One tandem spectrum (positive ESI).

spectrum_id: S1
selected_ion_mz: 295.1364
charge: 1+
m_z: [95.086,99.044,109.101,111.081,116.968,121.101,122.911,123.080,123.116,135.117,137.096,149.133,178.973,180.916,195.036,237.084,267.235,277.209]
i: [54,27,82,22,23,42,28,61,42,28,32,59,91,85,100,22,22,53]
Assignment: Likely siloxane background ion. A better scan would help confirm this. (p = 0.93). Eluted at 79.6 min.

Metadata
Sample origin: Mus musculus
Acquired on: LTQ Orbitrap Velos Pro
Sample metadata: time: 1 days; material: lung; method: lipidomics LC-MS/MS positive mode, LTQ Orbitrap Velos Pro
Study: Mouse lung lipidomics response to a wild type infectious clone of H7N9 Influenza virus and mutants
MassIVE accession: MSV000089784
